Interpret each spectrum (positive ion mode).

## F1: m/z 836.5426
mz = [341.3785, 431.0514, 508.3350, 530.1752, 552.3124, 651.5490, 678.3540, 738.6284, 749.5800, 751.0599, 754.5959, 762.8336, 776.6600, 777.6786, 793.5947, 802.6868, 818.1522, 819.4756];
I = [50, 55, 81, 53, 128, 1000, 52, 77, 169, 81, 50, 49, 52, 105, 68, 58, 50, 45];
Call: Tentatively the lipid PS 40:6 (C46H78NO10P, [M+H]+). This scan alone may not settle the call. It comes off at 5378 s.
Assigned peaks: 341.3785: C23H49O+

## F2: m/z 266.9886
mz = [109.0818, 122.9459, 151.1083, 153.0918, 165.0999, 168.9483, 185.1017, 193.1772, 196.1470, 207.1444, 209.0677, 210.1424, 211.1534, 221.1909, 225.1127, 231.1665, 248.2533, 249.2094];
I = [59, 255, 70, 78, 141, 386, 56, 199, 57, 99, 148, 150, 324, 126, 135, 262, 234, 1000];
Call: Likely inorganic or metal-containing ion. This scan alone may not settle the call. It comes off at 5383 s.

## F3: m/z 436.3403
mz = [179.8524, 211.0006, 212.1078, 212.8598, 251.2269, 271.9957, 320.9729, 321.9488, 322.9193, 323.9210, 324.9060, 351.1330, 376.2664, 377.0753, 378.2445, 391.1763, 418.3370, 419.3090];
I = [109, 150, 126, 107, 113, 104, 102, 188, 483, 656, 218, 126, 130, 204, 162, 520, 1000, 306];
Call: Best ion formula, uncertain: C26H46NO4+. Some main peaks are unassigned, so the spectrum may be mixed. It comes off at 5384 s.

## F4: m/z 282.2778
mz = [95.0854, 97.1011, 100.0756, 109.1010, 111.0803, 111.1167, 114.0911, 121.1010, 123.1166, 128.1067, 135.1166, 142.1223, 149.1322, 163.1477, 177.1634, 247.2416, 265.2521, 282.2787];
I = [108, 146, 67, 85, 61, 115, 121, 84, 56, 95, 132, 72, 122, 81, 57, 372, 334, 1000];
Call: Tentatively the lipid FA 18:1 amide (C18H35NO, [M+H]+). It comes off at 5388 s.
Assigned peaks: 95.0854: C7H11+ (C11H25NO lost) | 97.1011: C7H13+ (C11H23NO lost) | 100.0756: C5H10NO+ (C13H26 lost) | 109.1010: C8H13+ (C10H23NO lost) | 111.0803: C7H11O+ (C11H25N lost) | 111.1167: C8H15+ (C10H21NO lost) | 114.0911: C6H12NO+ (C12H24 lost) | 121.1010: C9H13+ (C9H23NO lost) | 123.1166: C9H15+ (C9H21NO lost) | 128.1067: C7H14NO+ (C11H22 lost) | 135.1166: C10H15+ (C8H21NO lost) | 142.1223: C8H16NO+ (C10H20 lost) | 149.1322: C11H17+ (C7H19NO lost) | 247.2416: C18H31+ (H2O + NH3 lost) | 265.2521: C18H33O+ (NH3 lost) | 282.2787: C18H36NO+ precursor

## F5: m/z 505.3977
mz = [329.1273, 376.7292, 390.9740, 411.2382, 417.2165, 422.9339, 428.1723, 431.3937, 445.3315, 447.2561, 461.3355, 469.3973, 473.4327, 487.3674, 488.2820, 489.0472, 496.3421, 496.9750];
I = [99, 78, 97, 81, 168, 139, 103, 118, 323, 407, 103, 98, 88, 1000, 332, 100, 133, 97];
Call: Best ion formula, uncertain: C30H53N2O4+. This scan alone may not settle the call. It comes off at 5391 s.

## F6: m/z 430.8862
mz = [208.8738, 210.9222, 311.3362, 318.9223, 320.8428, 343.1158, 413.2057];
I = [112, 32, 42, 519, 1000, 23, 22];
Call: Likely inorganic or metal-containing ion. This scan alone may not settle the call. It comes off at 5392 s.

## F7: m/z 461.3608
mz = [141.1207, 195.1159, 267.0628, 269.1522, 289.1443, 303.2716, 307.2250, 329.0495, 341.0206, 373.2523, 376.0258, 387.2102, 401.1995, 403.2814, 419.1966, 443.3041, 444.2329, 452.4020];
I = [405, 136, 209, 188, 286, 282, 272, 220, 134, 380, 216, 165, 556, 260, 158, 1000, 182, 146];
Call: Best ion formula, uncertain: C29H49O4+. It comes off at 5397 s.

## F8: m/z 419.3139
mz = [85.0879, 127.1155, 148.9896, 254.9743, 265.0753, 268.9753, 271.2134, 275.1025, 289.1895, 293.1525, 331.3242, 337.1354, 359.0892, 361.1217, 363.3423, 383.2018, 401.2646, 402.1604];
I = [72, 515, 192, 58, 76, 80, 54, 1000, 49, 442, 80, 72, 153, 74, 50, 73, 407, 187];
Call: Best ion formula, uncertain: C26H43O4+. This scan alone may not settle the call. Some main peaks are unassigned, so the spectrum may be mixed. It comes off at 5399 s.

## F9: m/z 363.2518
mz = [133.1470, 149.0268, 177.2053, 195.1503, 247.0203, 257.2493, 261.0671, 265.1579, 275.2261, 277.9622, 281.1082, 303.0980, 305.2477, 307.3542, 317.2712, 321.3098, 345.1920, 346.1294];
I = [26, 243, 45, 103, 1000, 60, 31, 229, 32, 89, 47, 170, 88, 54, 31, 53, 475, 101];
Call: Ion formula C22H35O4+; adduct and structure open. This scan alone may not settle the call. Some main peaks are unassigned, so the spectrum may be mixed. It comes off at 5400 s.

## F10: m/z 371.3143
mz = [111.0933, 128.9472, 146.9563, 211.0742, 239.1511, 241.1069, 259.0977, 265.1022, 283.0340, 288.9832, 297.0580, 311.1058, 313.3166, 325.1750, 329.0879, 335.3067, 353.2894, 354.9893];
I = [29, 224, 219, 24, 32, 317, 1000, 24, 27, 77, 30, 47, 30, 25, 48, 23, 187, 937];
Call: Ion formula C22H43O4+; adduct and structure open. This scan alone may not settle the call. Some main peaks are unassigned, so the spectrum may be mixed. It comes off at 5403 s.

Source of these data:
Organism: Mus musculus
Acquired on: LTQ Orbitrap Velos
Method: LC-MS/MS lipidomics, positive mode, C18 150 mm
Time: 4 days
Treatment: mock (PBS)
Material: brain cortex
Extract: MPLEx chloroform/methanol, lipid phase
Strain: C57BL/6J
Dataset: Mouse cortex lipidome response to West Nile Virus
